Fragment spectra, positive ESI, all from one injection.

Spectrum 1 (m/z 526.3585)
{[199.1436,100][C10H19N2O2+] [171.1488,86][C9H19N2O+] [72.0813,43][C4H10N+] [70.0658,31][C4H8N+] [298.2118,30][C15H28N3O3+] [86.0969,26][C5H12N+] [185.1646,25][C10H21N2O+] [116.0704,25][C5H10NO2+] [253.1898,16][C12H23N5O+•] [120.0808,12][C8H10N+] [229.1549,12][C11H21N2O3+] [183.1487,9][C10H19N2O+] [213.1597,5][C11H21N2O2+] [211.1441,4] [136.0752,4] [299.2167,3] [185.0970,3] [129.1018,3] [169.1337,3] [322.2561,3] [84.0450,2] [134.8190,2]}
Call: Best ion formula, uncertain: C26H48N5O6+. Estimated probability 0.51. It comes off at 7.4 min.

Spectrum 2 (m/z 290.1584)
{[199.0597,100] [219.1374,77] [237.1479,62] [81.0703,46][C6H9+] [237.1118,46][C13H17O4+ loss of 2 H2O + NH3] [191.1060,41][C12H15O2+ loss of CH9NO4] [255.1204,41] [219.1014,41][C13H15O3+ loss of H9NO3] [201.1275,33] [173.1315,32] [209.1161,30] [95.0857,29][C7H11+] [191.1426,28] [159.1165,26][C12H15+] [125.0596,26][C7H9O2+] [133.1006,25][C10H13+] [219.1729,25] [119.0855,23][C9H11+] [217.1227,23] [85.0288,22][C4H5O2+] [237.1848,21] [151.1114,20][C10H15O+]}
Call: Best ion formula, uncertain: C13H24NO6+. Estimated probability 0.60. It comes off at 7.7 min.

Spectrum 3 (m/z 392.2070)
{[324.1437,100] [86.0968,91][C5H12N+] [120.0807,69][C8H10N+] [195.0870,56][C8H11N4O2+] [149.0231,55] [198.1272,34][C14H16N+] [233.1646,33][C14H21N2O+] [199.1803,23] [325.1457,15] [159.0920,13][C10H11N2+] [336.1446,9][C18H18N5O2+ loss of C4H8] [392.2069,9][C22H26N5O2+ precursor] [130.0648,6][C9H8N+] [236.1496,5][C11H18N5O+] [110.0716,4][C5H8N3+] [245.1857,4] [81.0703,4] [234.1679,4] [167.0927,4] [224.1183,3] [307.1165,3] [199.1447,3]}
Call: [M+H]+ of C22H25N5O2; a weak lead is Roquefortine D, C=CC(C)(C)C12CC3C(=O)NC(Cc4cnc[nH]4)C(=O)N3C1Nc1ccccc12 or something close to it. Class: Indoles and derivatives. Estimated probability 0.53. It comes off at 7.7 min.
Structure candidates for C22H25N5O2 [M+H]+, most likely first: Roquefortine D, C=CC(C)(C)C12CC3C(=O)NC(Cc4cnc[nH]4)C(=O)N3C1Nc1ccccc12, p=53%; CC(C)=CCC12CC3C(=O)NC(Cc4cnc[nH]4)C(=O)N3C1Nc1ccccc12, p=12%; CC(C)=CCc1[nH]c2ccccc2c1CC1NC(=O)C(Cc2cnc[nH]2)NC1=O, p=6%; none of these, p=29%

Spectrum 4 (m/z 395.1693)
{[395.1682,100][C20H27O8+ precursor] [377.1577,47] [285.1482,33][C18H21O3+] [331.1548,29][C19H23O5+ loss of CH2O2 + H2O] [185.0980,28] [293.1380,25][C16H21O5+] [313.1431,11][C19H21O4+ loss of CH6O4] [303.1558,9] [186.1037,9] [135.0804,9][C9H11O+] [289.1429,8][C17H21O4+] [267.1358,7] [343.1903,7] [341.1761,7] [181.0868,7][C10H13O3+] [93.0704,7][C7H9+] [359.1492,7][C20H23O6+ loss of 2 H2O] [151.0383,6][C8H7O3+] [291.1588,6][C17H23O4+] [306.1776,6] [333.1660,6] [378.1624,6]}
Call: C20H27O8+; most likely C20H26O8 as [M+H]+. No structure assigned. Estimated probability 0.73. It comes off at 7.9 min.

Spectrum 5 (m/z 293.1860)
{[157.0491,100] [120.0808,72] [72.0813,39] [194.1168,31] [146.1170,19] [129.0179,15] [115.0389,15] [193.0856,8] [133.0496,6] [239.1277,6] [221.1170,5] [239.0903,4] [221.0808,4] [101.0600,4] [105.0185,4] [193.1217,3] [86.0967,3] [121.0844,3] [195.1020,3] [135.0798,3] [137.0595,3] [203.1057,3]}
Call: By mass alone: 120.0808 C8H10N+, 115.0389 C5H7O3+, 72.0813 C4H10N+. Commonly read as 120.0808 (phenylalanine immonium), though other structures fit. It comes off at 7.6 min.

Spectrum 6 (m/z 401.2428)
{[401.2429,100][C23H33N2O4+ precursor] [86.0970,23][C5H12N+] [70.0657,18][C4H8N+] [120.0807,5][C8H10N+] [72.0812,5][C4H10N+] [114.0915,4][C6H12NO+] [229.0980,4][C13H13N2O2+] [136.0749,4][C8H10NO+] [341.2216,3][C21H29N2O2+ loss of C2H4O2] [84.0446,3][C4H6NO+] [129.1026,3][C6H13N2O+] [303.1565,3] [169.1334,3][C9H17N2O+] [143.1175,3][C7H15N2O+] [199.1808,3][C11H23N2O+] [84.0810,3][C5H10N+] [160.1140,2] [284.1704,2] [241.1198,2] [291.7514,2] [155.0110,2] [59.0119,2][C2H3O2+]}
Call: Best ion formula, uncertain: C23H33N2O4+. A better scan would help confirm this. Estimated probability 0.69. It comes off at 7.4 min.

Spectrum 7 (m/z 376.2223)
{[243.0872,100] [70.0657,70][C4H8N+] [376.2218,48][C20H30N3O4+ precursor] [300.1825,44][C18H24N2O2+•] [229.1544,43][C11H21N2O3+] [263.1384,32][C14H19N2O3+] [147.1038,26][C10H13N+•] [120.0807,20][C8H10N+] [217.1341,17][C13H17N2O+] [86.0968,15][C5H12N+] [299.1747,15][C18H23N2O2+ loss of C2H7NO2] [183.1486,11][C10H19N2O+] [359.1341,10] [358.2115,10][C20H28N3O3+ loss of H2O] [69.0339,9][C4H5O+] [203.0697,9][C12H11O3+] [301.1867,7] [172.1165,4] [99.0445,4] [156.0771,4] [116.0708,4] [73.0291,3]}
Call: Best ion formula, uncertain: C20H30N3O4+. Estimated probability 0.59. It comes off at 7.4 min.
Structure candidates for C20H29N3O4 [M+H]+, most likely first: Phe-Pro-Ile, CCC(C)C(NC(=O)C1CCCN1C(=O)C(N)Cc1ccccc1)C(=O)O, p=21%; Ile-Pro-Phe, CCC(C)C(N)C(=O)N1CCCC1C(=O)NC(Cc1ccccc1)C(=O)O, p=10%; Leu-Pro-Phe, CC(C)CC(N)C(=O)N1CCCC1C(=O)NC(Cc1ccccc1)C(=O)O, p=6%; none of these, p=63%

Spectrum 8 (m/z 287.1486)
{[119.0855,100][C9H11+] [167.0701,95][C9H11O3+] [69.0704,77][C5H9+] [163.0751,65] [195.1020,51][C11H15O3+ loss of C3H8O3] [135.0800,50][C9H11O+] [107.0496,49][C7H7O+] [229.1418,47] [111.1173,47][C8H15+] [145.1014,39][C11H13+] [85.0289,39][C4H5O2+] [205.1225,36][C13H17O2+ loss of CH6O4] [111.0808,35][C7H11O+] [81.0705,35][C6H9+] [251.1647,34] [107.0858,32][C8H11+] [215.1074,32][C14H15O2+ loss of H8O4] [93.0704,30][C7H9+] [95.0496,29][C6H7O+] [133.1013,28][C10H13+] [233.1173,28][C14H17O3+ loss of 3 H2O] [233.1544,28]}
Call: Best ion formula, uncertain: C14H23O6+. Estimated probability 0.82. It comes off at 7.6 min.

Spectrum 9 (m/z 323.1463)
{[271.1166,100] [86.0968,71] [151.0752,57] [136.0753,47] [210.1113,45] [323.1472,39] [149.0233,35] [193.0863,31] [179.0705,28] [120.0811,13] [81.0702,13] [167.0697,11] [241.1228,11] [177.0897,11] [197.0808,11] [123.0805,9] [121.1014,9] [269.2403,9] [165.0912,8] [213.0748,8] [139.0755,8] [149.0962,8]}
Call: Mass differences fit C6H10O4 to 177.0897. By mass alone: 149.0962 C10H13O+, 123.0805 C8H11O+, 121.1014 C9H13+, 120.0811 C8H10N+, 86.0968 C5H12N+, 81.0702 C6H9+. Commonly read as 86.0968 (leucine or isoleucine immonium), though other structures fit. It comes off at 7.4 min.

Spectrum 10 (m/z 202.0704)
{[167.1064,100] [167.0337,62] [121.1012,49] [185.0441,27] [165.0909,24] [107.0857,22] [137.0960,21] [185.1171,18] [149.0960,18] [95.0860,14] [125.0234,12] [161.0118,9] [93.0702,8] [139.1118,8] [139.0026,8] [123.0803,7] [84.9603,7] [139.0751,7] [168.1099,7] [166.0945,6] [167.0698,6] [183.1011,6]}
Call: Best ion formula, uncertain: C8H12NO5+. Some main peaks are unassigned, so the spectrum may be mixed. It comes off at 7.3 min.

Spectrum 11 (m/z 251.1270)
{[149.0228,100][C8H5O3+] [197.0803,72][C10H13O4+ loss of C4H6] [179.0697,27][C10H11O3+ loss of C4H8O] [59.0498,26][C3H7O+] [215.0902,20] [120.0570,14][C8H8O+•] [151.0753,12][C9H11O2+] [177.0539,11][C10H9O3+ loss of C4H10O] [198.0846,10] [95.0856,10][C7H11+] [101.0601,9][C5H9O2+] [251.1262,9][C14H19O4+ precursor] [81.0701,8][C6H9+] [153.0906,6][C9H13O2+ loss of C5H6O2] [233.1183,5][C14H17O3+ loss of H2O] [187.0049,5] [163.0748,5][C10H11O2+ loss of C4H8O2] [105.0700,5][C8H9+] [234.0756,5] [233.1523,5] [145.1012,5][C11H13+] [173.1319,4][C13H17+ loss of CH2O4]}
Call: C14H19O4+; most likely C14H18O4 as [M+H]+. No structure assigned. A better scan would help confirm this. Estimated probability 0.93. It comes off at 7.3 min.

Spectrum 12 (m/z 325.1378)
{[191.0809,100][C10H11N2O2+] [271.1164,50][C13H19O6+ loss of C2H2N2] [307.1278,26][C15H19N2O5+ loss of H2O] [151.0748,23][C9H11O2+] [179.0697,22][C10H11O3+] [81.0340,14][C5H5O+] [197.0801,12][C10H13O4+] [123.0801,12][C8H11O+] [289.1253,11] [272.1197,10] [215.0911,10][C10H15O5+] [149.0232,9][C8H5O3+] [69.0340,8][C4H5O+] [192.0848,7] [71.0496,7][C4H7O+] [99.0442,3] [175.0868,3] [67.0548,3] [86.0970,3] [85.0653,3] [180.0731,3] [70.0657,3]}
Call: [M+H]+ of C15H20N2O6; best candidate, uncertain: Quinoxalinedione + 2Methyl +, Cc1cc2[nH]c(=O)c(=O)n(CC(O)C(O)C(O)CO)c2cc1C. A better scan would help confirm this. Estimated probability 0.56. It comes off at 7.4 min.
Structure candidates for C15H20N2O6 [M+H]+, most likely first: Quinoxalinedione + 2Methyl +, Cc1cc2[nH]c(=O)c(=O)n(CC(O)C(O)C(O)CO)c2cc1C, p=56%; none of these, p=44%

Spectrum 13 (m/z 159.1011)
{[113.9637,100] [95.0858,65][C7H11+ loss of CH2O2 + H2O] [141.0906,26][C8H13O2+ loss of H2O] [123.0804,19][C8H11O+ loss of 2 H2O] [81.0703,13][C6H9+ loss of C2H6O3] [72.9377,9] [141.9581,9] [131.9740,9] [67.0548,8][C5H7+ loss of C3H8O3] [113.0598,8][C6H9O2+ loss of C2H6O] [99.0807,7][C6H11O+ loss of C2H4O2] [113.0963,6][C7H13O+ loss of CH2O2] [69.0704,6][C5H9+ loss of C3H6O3] [71.0496,5][C4H7O+ loss of C4H8O2] [102.0915,5] [55.0549,5][C4H7+] [99.0445,4][C5H7O2+ loss of C3H8O] [97.0650,4][C6H9O+ loss of C2H6O2] [90.9481,4] [85.0288,2] [114.0914,2] [83.0496,2]}
Call: C8H15O3+; most likely C8H14O3 as [M+H]+. No structure assigned. Estimated probability 0.97. It comes off at 7.4 min.

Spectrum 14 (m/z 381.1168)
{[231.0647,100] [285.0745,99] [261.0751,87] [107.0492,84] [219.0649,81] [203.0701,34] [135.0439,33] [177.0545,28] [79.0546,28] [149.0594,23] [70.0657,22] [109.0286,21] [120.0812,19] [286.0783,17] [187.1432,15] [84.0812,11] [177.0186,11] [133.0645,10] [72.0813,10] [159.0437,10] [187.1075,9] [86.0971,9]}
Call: Mass differences fit C6H10O5 to 219.0649. By mass alone: 120.0812 C8H10N+, 109.0286 C6H5O2+, 107.0492 C7H7O+, 86.0971 C5H12N+, 84.0812 C5H10N+, 79.0546 C6H7+, 72.0813 C4H10N+, 70.0657 C4H8N+. Commonly read as 120.0812 (phenylalanine immonium), 70.0657 (proline immonium), though other structures fit. Tentative formulas, best first: C12H22N4O8P+ 0.09. It comes off at 7.3 min.

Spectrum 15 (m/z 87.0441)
{[69.0340,100][C4H5O+ loss of H2O] [87.0444,76][C4H7O2+ precursor] [64.1020,6] [57.3848,5]}
Call: Composition C4H7O2+; not identified further. May be an in-source fragment. Estimated probability 0.96. It comes off at 7.9 min.

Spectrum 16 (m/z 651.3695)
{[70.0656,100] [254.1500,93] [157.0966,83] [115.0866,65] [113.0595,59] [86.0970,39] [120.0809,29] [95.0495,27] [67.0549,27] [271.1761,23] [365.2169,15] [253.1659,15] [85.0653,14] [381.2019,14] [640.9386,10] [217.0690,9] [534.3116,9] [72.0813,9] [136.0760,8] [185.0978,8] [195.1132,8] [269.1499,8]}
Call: By mass alone: 136.0760 C8H10NO+, 120.0809 C8H10N+, 115.0866 C5H11N2O+, 95.0495 C6H7O+, 86.0970 C5H12N+, 85.0653 C5H9O+, 72.0813 C4H10N+, 70.0656 C4H8N+, 67.0549 C5H7+. Commonly read as 120.0809 (phenylalanine immonium), 86.0970 (leucine or isoleucine immonium), 70.0656 (proline immonium), though other structures fit. It comes off at 7.4 min.

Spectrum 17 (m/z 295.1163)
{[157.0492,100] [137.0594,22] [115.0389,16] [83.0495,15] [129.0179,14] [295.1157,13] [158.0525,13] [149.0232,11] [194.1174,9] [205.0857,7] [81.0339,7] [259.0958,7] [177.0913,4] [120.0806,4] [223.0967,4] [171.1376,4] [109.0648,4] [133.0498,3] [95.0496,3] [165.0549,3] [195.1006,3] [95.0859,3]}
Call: Tentative formulas, best first: C15H19O6+ 0.77. If right, neutral C15H18O6, [M+H]+. Assuming C15H19O6+: fragment formulas: 259.0958 C15H15O4+, 205.0857 C12H13O3+, 177.0913 C11H13O2+, 157.0492 C7H9O4+, 149.0232 C8H5O3+, 137.0594 C8H9O2+, 129.0179 C5H5O4+, 115.0389 C5H7O3+, 83.0495 C5H7O+, 81.0339 C5H5O+. It comes off at 7.3 min.

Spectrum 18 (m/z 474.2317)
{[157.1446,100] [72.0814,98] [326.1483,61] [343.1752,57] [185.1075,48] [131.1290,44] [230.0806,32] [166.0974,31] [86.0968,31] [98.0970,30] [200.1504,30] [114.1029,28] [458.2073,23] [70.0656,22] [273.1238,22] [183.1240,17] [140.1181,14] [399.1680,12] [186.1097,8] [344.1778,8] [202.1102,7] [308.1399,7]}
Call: By mass alone: 166.0974 C8H12N3O+, 157.1446 C7H17N4+, 140.1181 C7H14N3+, 131.1290 C5H15N4+, 98.0970 C6H12N+, 86.0968 C5H12N+, 72.0814 C4H10N+, 70.0656 C4H8N+. Commonly read as 86.0968 (leucine or isoleucine immonium), 70.0656 (proline immonium), though other structures fit. It comes off at 7.6 min.

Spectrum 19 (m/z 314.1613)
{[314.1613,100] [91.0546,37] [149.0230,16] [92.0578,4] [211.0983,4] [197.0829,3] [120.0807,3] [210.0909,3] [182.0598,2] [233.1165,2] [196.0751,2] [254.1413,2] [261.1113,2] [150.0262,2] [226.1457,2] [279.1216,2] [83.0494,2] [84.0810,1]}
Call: By mass alone: 120.0807 C8H10N+, 91.0546 C7H7+. Commonly read as 91.0546 (benzyl or tropylium), though other structures fit. It comes off at 7.6 min.

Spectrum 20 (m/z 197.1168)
{[179.0336,100] [179.1062,67][C11H15O2+ loss of H2O] [197.1167,57][C11H17O3+ precursor] [107.0857,51][C8H11+ loss of C3H6O3] [133.1010,40][C10H13+ loss of CH2O2 + H2O] [151.1114,36][C10H15O+ loss of CH2O2] [151.0750,36][C9H11O2+ loss of C2H6O] [93.0703,29][C7H9+] [95.0858,26][C7H11+] [161.0956,25][C11H13O+ loss of 2 H2O] [109.1014,23][C8H13+ loss of C3H4O3] [179.0696,22] [81.0704,20][C6H9+] [105.0701,20][C8H9+ loss of C3H8O3] [135.1164,19][C10H15+ loss of CH2O3] [123.0807,18][C8H11O+ loss of C3H6O2] [137.0960,17][C9H13O+ loss of C2H4O2] [119.0854,14][C9H11+ loss of C2H6O3] [109.0649,14][C7H9O+ loss of C4H8O2] [153.0546,12][C8H9O3+ loss of C3H8] [135.0439,11][C8H7O2+ loss of C3H10O] [79.0547,11][C6H7+]}
Call: Composition C11H17O3+; not identified further. Estimated probability 1.00. It comes off at 7.8 min.

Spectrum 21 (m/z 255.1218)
{[209.1165,100][C12H17O3+ loss of CH2O2] [191.1062,72][C12H15O2+ loss of CH2O2 + H2O] [219.1371,69] [237.1470,60] [237.1109,57] [219.1018,53][C13H15O3+ loss of 2 H2O] [163.1113,45][C11H15O+ loss of C2H4O4] [81.0703,45][C6H9+] [173.1319,40] [107.0856,39][C8H11+] [93.0701,38][C7H9+] [145.1008,37][C11H13+] [237.1850,37] [133.1010,37][C10H13+] [201.1270,37] [95.0857,36][C7H11+] [177.0905,35][C11H13O2+ loss of C2H6O3] [159.1164,34][C12H15+ loss of CH4O5] [119.0855,33][C9H11+] [105.0700,33][C8H9+] [191.1429,32] [121.1013,31][C9H13+]}
Call: C13H19O5+; most likely C13H18O5 as [M+H]+. No structure assigned. Estimated probability 0.84. It comes off at 7.8 min.
Structure candidates for C13H18O5 [M+H]+, most likely first: CC1CCC2CC(=O)OC3OC4CCC1C23OO4, p=7%; CC12CCC3CCCC4CC(=O)OC(O1)C34OO2, p=5%; none of these, p=88%

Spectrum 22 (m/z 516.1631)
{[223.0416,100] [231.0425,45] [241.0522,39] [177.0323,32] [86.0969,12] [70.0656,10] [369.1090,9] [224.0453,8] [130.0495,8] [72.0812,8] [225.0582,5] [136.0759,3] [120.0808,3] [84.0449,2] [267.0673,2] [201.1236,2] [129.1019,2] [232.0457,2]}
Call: By mass alone: 130.0495 C5H8NO3+, 86.0969 C5H12N+, 72.0812 C4H10N+, 70.0656 C4H8N+. Tentative formulas, best first: C21H30N3O10S+ 0.16. It comes off at 7.4 min.

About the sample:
Listed for the study as a whole: Bacteria, Fungi
Acquired on: Q Exactive Plus
Run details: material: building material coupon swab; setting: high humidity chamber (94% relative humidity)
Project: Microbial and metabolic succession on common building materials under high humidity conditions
